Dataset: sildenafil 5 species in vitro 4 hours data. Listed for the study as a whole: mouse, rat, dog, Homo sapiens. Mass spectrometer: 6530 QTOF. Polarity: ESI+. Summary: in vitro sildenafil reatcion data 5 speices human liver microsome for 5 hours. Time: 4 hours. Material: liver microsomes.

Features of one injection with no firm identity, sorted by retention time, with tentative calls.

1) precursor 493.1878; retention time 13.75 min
283.1208  100%
284.1220  57% C16H18N3S+
311.1469  55%
312.1599  55%
377.1336  39% C16H19N5O6+•
393.1265  26%
282.1135  20%
365.0956  17% C18H15N5O2S+•
254.0726  17%
255.1179  15%
267.1238  14%
349.0966  11%
190.0828  11% C6H12N3O4+
366.0890  10% C14H16N5O5S+
Best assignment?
Best ion formula, uncertain: C21H29N6O6S+. (p = 0.57)

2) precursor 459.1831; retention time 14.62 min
284.1235  100%
312.1506  69% C13H22N5O2S+
166.9829  50%
123.0452  48% C7H7O2+
320.0432  39%
349.0880  39%
331.0780  37% C19H13N3OS+•
377.1218  27%
170.0886  25%
313.1559  25%
324.9897  25%
285.1337  24%
152.1364  22%
380.1253  19%
What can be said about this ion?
Best ion formula, uncertain: C21H27N6O4S+. This scan alone may not settle the call. (p = 0.71).
Structure candidates for C21H26N6O4S [M+H]+, most likely first: CCCc1nc(C)c2c(=O)[nH]c(-c3cc(S(=O)(=O)N4C=CNCC4)ccc3OCC)nn12 (in silico): 13% | not listed: 87%

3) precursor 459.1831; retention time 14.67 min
284.1320  100% C14H22NO3S+
331.0831  42%
312.1521  35% C15H24N2O3S+•
313.1636  22%
283.1144  12% C16H17N3S+•
255.1283  12% C11H19N4OS+
137.0945  11% C7H11N3+•
332.0799  8%
377.1272  7%
166.1035  6%
126.8546  5%
351.1079  5%
302.0211  4%
349.1013  4%
Best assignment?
Likely formula C21H26N6O4S ([M+H]+, ion C21H27N6O4S+). (p = 0.72).
Structure candidates for C21H26N6O4S [M+H]+, most likely first: CCCc1nc(C)c2c(=O)[nH]c(-c3cc(S(=O)(=O)N4C=CNCC4)ccc3OCC)nn12 (in silico): 21% | not listed: 79%
